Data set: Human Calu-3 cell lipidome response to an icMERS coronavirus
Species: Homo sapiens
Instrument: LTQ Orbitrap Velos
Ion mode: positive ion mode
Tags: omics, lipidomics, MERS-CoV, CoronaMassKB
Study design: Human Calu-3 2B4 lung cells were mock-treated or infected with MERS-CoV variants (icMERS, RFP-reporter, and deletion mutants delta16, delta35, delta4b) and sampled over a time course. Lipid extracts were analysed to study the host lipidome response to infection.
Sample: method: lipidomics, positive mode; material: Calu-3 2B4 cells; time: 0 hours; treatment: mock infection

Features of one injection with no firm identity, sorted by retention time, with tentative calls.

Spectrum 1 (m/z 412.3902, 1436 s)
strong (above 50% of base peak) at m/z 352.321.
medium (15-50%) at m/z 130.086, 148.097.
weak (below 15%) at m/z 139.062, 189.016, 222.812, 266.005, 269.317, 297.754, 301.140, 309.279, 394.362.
By mass alone: 148.097 C6H14NO3+, 130.086 C6H12NO2+. No formula scored well. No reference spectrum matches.

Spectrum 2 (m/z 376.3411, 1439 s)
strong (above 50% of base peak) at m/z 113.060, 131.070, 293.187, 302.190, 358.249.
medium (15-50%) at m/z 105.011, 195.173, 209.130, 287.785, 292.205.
By mass alone: 131.070 C6H11O3+, 113.060 C6H9O2+. No formula scored well. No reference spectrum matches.

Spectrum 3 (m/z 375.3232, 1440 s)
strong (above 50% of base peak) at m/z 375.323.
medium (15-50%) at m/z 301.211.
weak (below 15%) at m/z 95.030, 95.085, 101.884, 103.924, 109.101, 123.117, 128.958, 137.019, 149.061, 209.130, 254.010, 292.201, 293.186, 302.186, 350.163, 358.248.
The ion is C23H44NaO2+. This ion alone may not settle the call.

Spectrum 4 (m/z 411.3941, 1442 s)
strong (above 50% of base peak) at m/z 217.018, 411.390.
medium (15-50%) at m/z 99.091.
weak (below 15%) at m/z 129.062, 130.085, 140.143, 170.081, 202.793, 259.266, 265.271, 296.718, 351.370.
By mass alone: 170.081 C8H12NO3+, 140.143 C9H18N+, 99.091 C5H11N2+. No formula scored well. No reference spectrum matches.

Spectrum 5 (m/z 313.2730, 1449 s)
strong (above 50% of base peak) at m/z 313.274 [C19H37O3+ (precursor)].
weak (below 15%) at m/z 95.085 [C7H11+], 97.101 [C7H13+], 103.075 [C5H11O2+], 109.101 [C8H13+], 111.117 [C8H15+], 117.091 [C6H13O2+], 123.117 [C9H15+], 125.132 [C9H17+], 137.132 [C10H17+], 151.148 [C11H19+], 173.154 [C10H21O2+], 221.225 [C16H29+], 239.237 [C16H31O+], 255.889, 257.248 [C16H33O2+], 271.167, 295.319.
Likely the lipid MG 16:0 (C19H38O4, [M+H-H2O]+). Estimated probability 0.73.

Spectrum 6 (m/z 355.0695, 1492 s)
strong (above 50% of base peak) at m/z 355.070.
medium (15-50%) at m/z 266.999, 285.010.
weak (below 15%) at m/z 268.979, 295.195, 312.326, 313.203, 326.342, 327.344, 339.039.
Likely siloxane background ion. Estimated probability 0.95.

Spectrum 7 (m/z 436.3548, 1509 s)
strong (above 50% of base peak) at m/z 436.354 [C23H51NO4P+ (precursor)].
weak (below 15%) at m/z 98.984 [H4O4P+], 125.000 [C2H6O4P+], 184.073 [C5H15NO4P+].
Likely formula C23H50NO4P ([M+H]+, ion C23H51NO4P+). Estimated probability 0.82.
Chance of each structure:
2-[hydroxy(octadecoxy)phosphoryl]oxyethyl-trimethylazanium, CCCCCCCCCCCCCCCCCCOP(=O)([O-])OCC[N+](C)(C)C as [M+H]+, p=0.48
CCCCCCCCCCCCCCCCC(C)OP(=O)(O)OCC[N+](C)(C)C as [M+H]+, p=0.05
other, p=0.47

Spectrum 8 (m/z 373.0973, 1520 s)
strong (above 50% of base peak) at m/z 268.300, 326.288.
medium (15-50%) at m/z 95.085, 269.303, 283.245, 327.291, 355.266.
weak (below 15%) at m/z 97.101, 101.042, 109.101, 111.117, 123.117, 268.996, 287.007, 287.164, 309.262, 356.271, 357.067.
By mass alone: 123.117 C9H15+, 109.101 C8H13+, 97.101 C7H13+, 95.085 C7H11+. No formula scored well. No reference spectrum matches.

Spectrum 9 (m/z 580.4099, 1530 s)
strong (above 50% of base peak) at m/z 496.353 [C30H46N3O3+].
medium (15-50%) at m/z 376.259 [C21H34N3O3+], 440.290 [C26H38N3O3+], 524.348 [C31H46N3O4+], 580.410 [C35H54N3O4+ (precursor)].
weak (below 15%) at m/z 106.049, 128.953, 182.859, 291.194, 375.253 [C23H35O4+], 395.352, 412.295 [C25H38N3O2+], 478.338, 512.698, 562.396.
Tentative composition C35H54N3O4+. Estimated probability 0.61.

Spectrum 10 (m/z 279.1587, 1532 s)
strong (above 50% of base peak) at m/z 149.023 [C8H5O3+], 261.258.
medium (15-50%) at m/z 95.085 [C7H11+], 97.101 [C7H13+], 109.101 [C8H13+], 111.080 [C7H11O+], 121.102 [C9H13+], 123.117 [C9H15+], 125.096 [C8H13O+], 135.117 [C10H15+], 163.147 [C12H19+], 177.164 [C13H21+], 201.048, 238.280, 261.177, 261.221.
weak (below 15%) at m/z 92.054, 104.049.
Likely formula C16H22O4 ([M+H]+, ion C16H23O4+). Estimated probability 0.82.

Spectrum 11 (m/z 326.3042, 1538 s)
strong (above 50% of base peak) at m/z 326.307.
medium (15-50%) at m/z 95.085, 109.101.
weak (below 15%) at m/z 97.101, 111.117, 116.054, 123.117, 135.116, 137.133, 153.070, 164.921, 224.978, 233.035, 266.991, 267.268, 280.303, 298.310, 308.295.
Mass differences fit H2O to 308.295, CO to 298.310. Tentative formulas, best first: C20H40NO2+, score 0.92. The first would be C20H39NO2 as [M+H]+. Assuming C20H40NO2+: fragments: 308.295 C20H38NO+, 298.310 C19H40NO+, 267.268 C18H35O+, 137.133 C10H17+, 135.116 C10H15+, 123.117 C9H15+, 111.117 C8H15+, 109.101 C8H13+, 97.101 C7H13+, 95.085 C7H11+. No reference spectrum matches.

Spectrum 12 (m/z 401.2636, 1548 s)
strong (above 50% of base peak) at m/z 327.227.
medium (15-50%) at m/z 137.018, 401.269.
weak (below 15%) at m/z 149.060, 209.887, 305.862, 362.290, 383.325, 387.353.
Tentative formulas, best first: C20H37N2O6+, score 0.26. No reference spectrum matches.

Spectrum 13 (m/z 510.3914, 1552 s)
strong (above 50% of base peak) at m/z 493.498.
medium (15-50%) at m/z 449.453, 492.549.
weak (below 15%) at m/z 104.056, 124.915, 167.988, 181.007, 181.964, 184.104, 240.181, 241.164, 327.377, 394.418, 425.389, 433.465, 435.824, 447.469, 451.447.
Tentative composition C26H57NO6P+.

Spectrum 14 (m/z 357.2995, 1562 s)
strong (above 50% of base peak) at m/z 95.085 [C7H11+], 121.101 [C9H13+], 135.117 [C10H15+], 247.242 [C18H31+], 265.253 [C18H33O+].
medium (15-50%) at m/z 97.065 [C6H9O+], 97.101 [C7H13+], 109.101 [C8H13+], 123.116 [C9H15+], 128.954, 149.060, 149.132 [C11H17+], 163.148 [C12H19+], 267.289, 287.004, 338.378, 339.286, 339.382.
Likely formula C21H40O4 ([M+H]+, ion C21H41O4+). Estimated probability 0.95.

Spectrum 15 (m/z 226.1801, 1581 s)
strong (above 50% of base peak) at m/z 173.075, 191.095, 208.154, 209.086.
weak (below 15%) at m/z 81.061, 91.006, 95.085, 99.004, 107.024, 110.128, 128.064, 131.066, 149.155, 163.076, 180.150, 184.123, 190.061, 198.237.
Tentative composition C13H24NO2+. A better scan would help confirm this. Much of the strong signal is not assigned to this ion.

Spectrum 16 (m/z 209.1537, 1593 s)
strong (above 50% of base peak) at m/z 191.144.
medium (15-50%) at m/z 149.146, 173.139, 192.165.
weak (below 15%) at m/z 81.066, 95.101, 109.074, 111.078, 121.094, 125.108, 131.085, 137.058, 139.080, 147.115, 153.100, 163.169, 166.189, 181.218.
Tentative composition C13H21O2+. Much of the strong signal is not assigned to this ion.

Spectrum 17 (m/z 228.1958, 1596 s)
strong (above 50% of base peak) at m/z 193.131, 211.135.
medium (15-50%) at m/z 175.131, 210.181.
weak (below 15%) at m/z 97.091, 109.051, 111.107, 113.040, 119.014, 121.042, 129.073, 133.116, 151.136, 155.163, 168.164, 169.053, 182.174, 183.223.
Tentative composition C13H26NO2+. A better scan would help confirm this. Much of the strong signal is not assigned to this ion.

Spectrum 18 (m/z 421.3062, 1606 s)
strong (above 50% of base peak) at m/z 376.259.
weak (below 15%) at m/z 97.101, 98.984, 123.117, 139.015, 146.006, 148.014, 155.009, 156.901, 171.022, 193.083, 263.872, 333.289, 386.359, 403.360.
By mass alone: 123.117 C9H15+. Tentative formulas, best first: C24H41N2O4+, score 0.26. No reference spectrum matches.

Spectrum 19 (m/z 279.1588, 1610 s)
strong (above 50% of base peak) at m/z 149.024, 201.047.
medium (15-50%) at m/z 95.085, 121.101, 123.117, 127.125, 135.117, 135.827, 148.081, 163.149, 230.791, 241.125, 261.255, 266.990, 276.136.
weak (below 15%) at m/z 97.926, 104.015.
Likely formula C16H22O4 ([M+H]+, ion C16H23O4+).

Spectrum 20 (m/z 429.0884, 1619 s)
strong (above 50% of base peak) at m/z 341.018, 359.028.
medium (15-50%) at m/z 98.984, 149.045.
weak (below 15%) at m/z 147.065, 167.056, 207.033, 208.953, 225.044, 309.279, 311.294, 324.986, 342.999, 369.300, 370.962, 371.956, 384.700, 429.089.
Likely siloxane background ion. Estimated probability 0.95.

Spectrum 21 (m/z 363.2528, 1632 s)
strong (above 50% of base peak) at m/z 149.023 [C8H5O3+].
weak (below 15%) at m/z 90.027, 101.878, 128.954, 135.116, 137.132, 151.146, 195.139, 257.914, 305.282, 339.147, 348.766.
Tentatively Diheptyl phthalate, CCCCCCCOC(=O)c1ccccc1C(=O)OCCCCCCC or a related isomer (C22H34O4, [M+H]+). Class: Benzene and substituted derivatives. Estimated probability 0.57.
Chance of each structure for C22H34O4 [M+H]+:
Diheptyl phthalate, CCCCCCCOC(=O)c1ccccc1C(=O)OCCCCCCC, p=0.13
Diisoheptyl phthalate, CC(C)CCCCOC(=O)c1ccccc1C(=O)OCCCCC(C)C, p=0.07
other, p=0.80

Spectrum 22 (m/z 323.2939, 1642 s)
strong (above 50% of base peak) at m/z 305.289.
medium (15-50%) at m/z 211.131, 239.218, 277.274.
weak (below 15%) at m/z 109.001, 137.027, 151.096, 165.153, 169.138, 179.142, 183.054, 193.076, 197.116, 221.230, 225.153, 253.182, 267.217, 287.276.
Tentative composition C21H39O2+. Much of the strong signal is not assigned to this ion.

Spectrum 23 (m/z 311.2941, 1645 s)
strong (above 50% of base peak) at m/z 311.293 [C20H39O2+ (precursor)].
medium (15-50%) at m/z 95.085 [C7H11+], 109.101 [C8H13+], 128.953, 253.891.
weak (below 15%) at m/z 97.101 [C7H13+], 107.085 [C8H11+], 111.117 [C8H15+], 121.101 [C9H13+], 123.117 [C9H15+], 125.096 [C8H13O+], 135.116 [C10H15+], 137.133 [C10H17+], 149.132 [C11H17+], 151.146, 252.207, 271.899, 293.283 [C20H37O+].
Likely formula C20H38O2 ([M+H]+, ion C20H39O2+). Estimated probability 0.72.

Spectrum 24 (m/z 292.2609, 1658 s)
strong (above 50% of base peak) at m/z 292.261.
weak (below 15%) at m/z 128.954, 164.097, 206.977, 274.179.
Tentative composition C17H35NNaO+. This ion alone may not settle the call.

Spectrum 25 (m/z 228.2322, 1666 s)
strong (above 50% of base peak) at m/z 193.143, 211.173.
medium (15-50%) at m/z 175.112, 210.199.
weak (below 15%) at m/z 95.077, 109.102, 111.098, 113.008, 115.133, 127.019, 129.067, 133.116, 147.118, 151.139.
Tentative composition C14H30NO+. A better scan would help confirm this. Much of the strong signal is not assigned to this ion.
